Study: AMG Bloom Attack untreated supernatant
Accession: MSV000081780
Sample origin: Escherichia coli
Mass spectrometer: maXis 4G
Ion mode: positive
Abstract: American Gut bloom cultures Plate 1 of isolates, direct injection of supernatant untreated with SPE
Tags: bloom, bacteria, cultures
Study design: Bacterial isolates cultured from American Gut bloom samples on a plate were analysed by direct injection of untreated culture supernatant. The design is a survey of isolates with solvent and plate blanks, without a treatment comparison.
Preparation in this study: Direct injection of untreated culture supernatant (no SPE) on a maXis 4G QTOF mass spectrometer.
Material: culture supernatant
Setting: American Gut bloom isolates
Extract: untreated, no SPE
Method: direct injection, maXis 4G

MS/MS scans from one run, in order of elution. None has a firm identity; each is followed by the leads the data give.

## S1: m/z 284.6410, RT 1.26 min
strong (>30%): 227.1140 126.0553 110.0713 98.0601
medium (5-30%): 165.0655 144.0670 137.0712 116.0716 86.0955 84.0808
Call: By mass alone: 84.0808 C5H10N+.

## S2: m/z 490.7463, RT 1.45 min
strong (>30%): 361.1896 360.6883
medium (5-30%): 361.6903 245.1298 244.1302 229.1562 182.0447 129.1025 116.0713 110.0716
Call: By mass alone: 116.0713 C5H10NO2+.

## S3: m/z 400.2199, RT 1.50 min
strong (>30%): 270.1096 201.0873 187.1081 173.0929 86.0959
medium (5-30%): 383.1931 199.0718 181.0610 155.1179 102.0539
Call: C17H30N5O6+; most likely C17H29N5O6 as [M+H]+. No structure assigned. Estimated probability 0.86.
Peaks: 383.1931 = C17H27N4O6+ loss of NH3 | 270.1096 = C11H16N3O5+ | 201.0873 = C8H13N2O4+ | 199.0718 = C8H11N2O4+ | 187.1081 = C8H15N2O3+ | 181.0610 = C8H9N2O3+ | 173.0929 = C7H13N2O3+ | 155.1179 = C8H15N2O+ | 86.0959 = C5H12N+

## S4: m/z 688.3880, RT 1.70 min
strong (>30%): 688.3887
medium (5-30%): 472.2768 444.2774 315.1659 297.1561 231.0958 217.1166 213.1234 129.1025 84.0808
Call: By mass alone: 84.0808 C5H10N+. Commonly read as 84.0808 (lysine or pipecolate immonium), though other structures fit.

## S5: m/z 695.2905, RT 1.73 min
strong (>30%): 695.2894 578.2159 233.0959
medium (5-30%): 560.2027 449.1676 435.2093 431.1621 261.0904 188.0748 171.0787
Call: Not annotated.

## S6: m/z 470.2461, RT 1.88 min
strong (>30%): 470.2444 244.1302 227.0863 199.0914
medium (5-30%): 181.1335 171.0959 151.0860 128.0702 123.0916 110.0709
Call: By mass alone: 123.0916 C7H11N2+, 110.0709 C5H8N3+.

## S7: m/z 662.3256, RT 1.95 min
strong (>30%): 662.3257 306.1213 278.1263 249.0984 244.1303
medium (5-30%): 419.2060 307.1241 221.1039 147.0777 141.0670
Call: C29H44N9O9+; most likely C29H43N9O9 as [M+H]+. No structure assigned. Estimated probability 0.73.
Peaks: 662.3257 = C29H44N9O9+ precursor | 221.1039 = C10H13N4O2+
Ranked candidates for C29H43N9O9 [M+H]+: 0.08 CCC(C)C(NC(=O)CNC(=O)C(Cc1cnc[nH]1)NC(=O)C1CCC(=O)N1)C(=O)N1CCCC1C(=O)NC(CCC(N)=O)C(=O)O (in silico) | 0.05 CC(C)CC(NC(=O)CNC(=O)C(Cc1cnc[nH]1)NC(=O)C1CCC(=O)N1)C(=O)N1CCCC1C(=O)NC(CCC(N)=O)C(=O)O (in silico) | 0.87 none of these

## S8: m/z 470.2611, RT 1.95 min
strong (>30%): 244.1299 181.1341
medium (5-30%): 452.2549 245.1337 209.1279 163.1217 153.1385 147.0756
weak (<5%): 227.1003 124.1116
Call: By mass alone: 153.1385 C9H17N2+, 147.0756 C5H11N2O3+.

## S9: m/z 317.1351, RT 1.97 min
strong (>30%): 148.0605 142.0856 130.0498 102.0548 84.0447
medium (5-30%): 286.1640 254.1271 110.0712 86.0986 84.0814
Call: C13H21N2O7+; most likely C13H20N2O7 as [M+H]+. No structure assigned. Likely class: Carboxylic acids and derivatives. Estimated probability 0.88.
Peaks: 254.1271 = C12H18N2O4+• | 148.0605 = C5H10NO4+ | 142.0856 = C7H12NO2+ | 130.0498 = C5H8NO3+ | 102.0548 = C4H8NO2+ | 84.0814 = C5H10N+ | 84.0447 = C4H6NO+

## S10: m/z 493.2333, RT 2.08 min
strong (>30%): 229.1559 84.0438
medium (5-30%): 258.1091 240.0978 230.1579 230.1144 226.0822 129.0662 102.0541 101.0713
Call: By mass alone: 102.0541 C4H8NO2+, 101.0713 C4H9N2O+, 84.0438 C4H6NO+. Commonly read as 84.0438 (glutamate or glutamine fragment), though other structures fit.

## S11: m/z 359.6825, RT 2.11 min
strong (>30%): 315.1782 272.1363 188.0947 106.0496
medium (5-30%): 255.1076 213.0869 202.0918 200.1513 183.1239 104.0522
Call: By mass alone: 106.0496 C3H8NO3+.

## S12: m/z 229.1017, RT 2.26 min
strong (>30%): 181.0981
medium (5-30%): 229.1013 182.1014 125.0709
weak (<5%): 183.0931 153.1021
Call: [M+H]+ of C10H16N2O2S; a weak lead is cyclo(methionylpropyl), CSCCC1NC(=O)C2CCCN2C1=O or something close to it. Estimated probability 0.60.
Peaks: 229.1013 = C10H17N2O2S+ precursor | 181.0981 = C9H13N2O2+ loss of CH4S | 125.0709 = C6H9N2O+
Ranked candidates for C10H16N2O2S [M+H]+: 0.60 cyclo(methionylpropyl), CSCCC1NC(=O)C2CCCN2C1=O | 0.40 none of these

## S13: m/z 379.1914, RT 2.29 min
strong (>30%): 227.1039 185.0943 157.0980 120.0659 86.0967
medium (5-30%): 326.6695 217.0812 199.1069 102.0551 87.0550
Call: By mass alone: 120.0659 C4H10NO3+, 102.0551 C4H8NO2+, 87.0550 C3H7N2O+, 86.0967 C5H12N+. Commonly read as 86.0967 (leucine or isoleucine immonium), though other structures fit.

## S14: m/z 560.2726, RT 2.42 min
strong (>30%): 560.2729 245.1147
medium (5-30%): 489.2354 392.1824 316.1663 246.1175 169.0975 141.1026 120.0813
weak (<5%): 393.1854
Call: [M+H]+ of C27H37N5O8; probably CC(N)C(=O)N1CCCC1C(=O)NC(Cc1ccccc1)C(=O)N1CCCC1C(=O)NC(CCC(=O)O)C(=O)O or a near isomer. Estimated probability 0.77.
Peaks: 560.2729 = C27H38N5O8+ precursor | 489.2354 = C24H33N4O7+ loss of C3H5NO | 392.1824 = C19H26N3O6+ | 316.1663 = C17H22N3O3+ | 245.1147 = C10H17N2O5+ | 169.0975 = C8H13N2O2+ | 141.1026 = C7H13N2O+ | 120.0813 = C8H10N+
Ranked candidates for C27H37N5O8 [M+H]+: 0.77 CC(N)C(=O)N1CCCC1C(=O)NC(Cc1ccccc1)C(=O)N1CCCC1C(=O)NC(CCC(=O)O)C(=O)O | 0.23 none of these

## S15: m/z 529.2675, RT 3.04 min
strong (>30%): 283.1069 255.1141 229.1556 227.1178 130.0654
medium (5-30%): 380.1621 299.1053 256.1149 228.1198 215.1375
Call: Tentative composition C27H37N4O7+. This ion alone may not settle the call. Estimated probability 0.81.
Peaks: 283.1069 = C16H15N2O3+ | 255.1141 = C15H15N2O2+ | 229.1556 = C11H21N2O3+ | 227.1178 = C14H15N2O+ | 130.0654 = C9H8N+
